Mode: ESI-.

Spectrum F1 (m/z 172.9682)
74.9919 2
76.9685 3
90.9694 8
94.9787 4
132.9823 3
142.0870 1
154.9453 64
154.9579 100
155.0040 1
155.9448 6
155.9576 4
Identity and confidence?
Likely inorganic or metal-containing ion. (p = 0.80) The spectrum may be mixed. Eluted at 22.6 min. Collision energy 35.

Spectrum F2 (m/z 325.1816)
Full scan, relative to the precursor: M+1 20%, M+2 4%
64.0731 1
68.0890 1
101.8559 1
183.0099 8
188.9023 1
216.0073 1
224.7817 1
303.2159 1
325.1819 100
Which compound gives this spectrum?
Ion formula C18H29O3S-; adduct and structure open. A better scan would help confirm this. Eluted at 22.9 min. Collision energy 35.

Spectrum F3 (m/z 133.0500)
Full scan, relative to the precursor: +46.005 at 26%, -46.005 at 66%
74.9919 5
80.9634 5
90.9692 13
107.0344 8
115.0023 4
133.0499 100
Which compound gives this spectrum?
Ion formula probably C5H9O4-. A better scan would help confirm this. Eluted at 22.3 min. Collision energy 35.

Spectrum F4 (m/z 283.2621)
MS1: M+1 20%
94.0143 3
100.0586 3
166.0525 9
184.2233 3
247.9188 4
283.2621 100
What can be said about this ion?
Ion formula probably C18H35O2-. Eluted at 22.3 min. Collision energy 35.

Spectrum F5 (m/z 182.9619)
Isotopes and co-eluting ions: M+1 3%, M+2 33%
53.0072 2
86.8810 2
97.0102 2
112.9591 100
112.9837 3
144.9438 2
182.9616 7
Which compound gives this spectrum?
Likely inorganic or metal-containing ion. (p = 0.65). Eluted at 22.8 min. Collision energy 35.

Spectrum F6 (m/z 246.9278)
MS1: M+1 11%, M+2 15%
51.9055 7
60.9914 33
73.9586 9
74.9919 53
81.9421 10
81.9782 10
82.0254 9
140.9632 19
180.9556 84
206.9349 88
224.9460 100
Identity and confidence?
Likely inorganic or metal-containing ion. (p = 0.80). Eluted at 22.6 min. Collision energy 35.

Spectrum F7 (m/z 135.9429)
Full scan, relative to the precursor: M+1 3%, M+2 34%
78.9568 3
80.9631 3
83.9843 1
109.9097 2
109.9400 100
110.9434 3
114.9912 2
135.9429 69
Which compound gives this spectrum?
Likely inorganic or metal-containing ion. A better scan would help confirm this. (p = 0.78). Eluted at 23.0 min. Collision energy 35.

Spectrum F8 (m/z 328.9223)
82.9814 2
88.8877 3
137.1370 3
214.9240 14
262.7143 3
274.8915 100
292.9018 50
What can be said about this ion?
Likely inorganic or metal-containing ion. (p = 0.80). Eluted at 23.0 min. Collision energy 35.

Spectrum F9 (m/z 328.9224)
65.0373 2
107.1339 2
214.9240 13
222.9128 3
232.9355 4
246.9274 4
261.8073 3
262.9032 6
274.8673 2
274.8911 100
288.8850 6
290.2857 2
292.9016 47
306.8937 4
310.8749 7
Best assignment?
Likely inorganic or metal-containing ion. (p = 0.80). Eluted at 22.0 min. Collision energy 35.

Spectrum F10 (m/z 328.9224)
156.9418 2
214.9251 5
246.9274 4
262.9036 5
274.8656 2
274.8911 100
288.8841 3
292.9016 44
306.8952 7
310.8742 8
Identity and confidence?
Likely inorganic or metal-containing ion. (p = 0.80). Eluted at 22.4 min. Collision energy 35.

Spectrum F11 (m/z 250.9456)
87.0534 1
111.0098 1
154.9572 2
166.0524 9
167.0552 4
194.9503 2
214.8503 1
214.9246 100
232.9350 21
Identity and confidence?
Likely inorganic or metal-containing ion. (p = 0.80). Eluted at 22.7 min. Collision energy 35.

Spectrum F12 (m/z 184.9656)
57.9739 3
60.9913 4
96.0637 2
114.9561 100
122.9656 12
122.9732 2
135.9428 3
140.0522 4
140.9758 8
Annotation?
Likely inorganic or metal-containing ion. (p = 0.80) The spectrum may be mixed. Eluted at 22.5 min. Collision energy 35.

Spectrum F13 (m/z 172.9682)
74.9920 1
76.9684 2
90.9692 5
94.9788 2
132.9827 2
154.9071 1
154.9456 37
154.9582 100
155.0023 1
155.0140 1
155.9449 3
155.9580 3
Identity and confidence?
Likely inorganic or metal-containing ion. (p = 0.80). Eluted at 22.2 min. Collision energy 35.

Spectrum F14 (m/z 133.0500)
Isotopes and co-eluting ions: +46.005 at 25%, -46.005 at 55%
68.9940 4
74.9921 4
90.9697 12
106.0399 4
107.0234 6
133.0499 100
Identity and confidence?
Ion formula C5H9O4-; adduct and structure open. Eluted at 22.7 min. Collision energy 35.

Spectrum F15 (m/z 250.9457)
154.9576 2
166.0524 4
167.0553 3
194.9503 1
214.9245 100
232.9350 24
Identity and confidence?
Likely inorganic or metal-containing ion. (p = 0.80). Eluted at 21.9 min. Collision energy 35.

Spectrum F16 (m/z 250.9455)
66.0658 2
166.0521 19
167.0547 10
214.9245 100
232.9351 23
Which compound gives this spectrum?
Likely inorganic or metal-containing ion. (p = 0.80). Eluted at 23.1 min. Collision energy 35.

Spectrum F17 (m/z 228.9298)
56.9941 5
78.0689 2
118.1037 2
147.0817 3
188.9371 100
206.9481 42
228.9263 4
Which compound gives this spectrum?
Likely inorganic or metal-containing ion. (p = 0.80). Eluted at 22.8 min. Collision energy 35.

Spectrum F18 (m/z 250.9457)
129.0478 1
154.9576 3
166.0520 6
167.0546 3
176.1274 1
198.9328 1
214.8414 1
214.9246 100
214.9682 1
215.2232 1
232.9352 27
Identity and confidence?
Likely inorganic or metal-containing ion. (p = 0.80). Eluted at 22.3 min. Collision energy 35.

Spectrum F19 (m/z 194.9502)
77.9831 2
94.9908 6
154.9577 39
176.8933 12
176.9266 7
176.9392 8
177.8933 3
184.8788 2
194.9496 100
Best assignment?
Likely inorganic or metal-containing ion. (p = 0.80). Eluted at 21.8 min. Collision energy 35.

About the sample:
Sample origin: Mus musculus
Mass spectrometer: Thermo Q Exactive Orbitrap
Sample: time: embryonic day 18; health: normal pregnancy (euglycemic); genotype: wild type dam; treatment: 13C-glucose infusion of dam for 3 hours; material: fetal brain; chromatography: HILIC; SeQuant ZIC-HILIC (150 x 2.1mm,5um)
Title: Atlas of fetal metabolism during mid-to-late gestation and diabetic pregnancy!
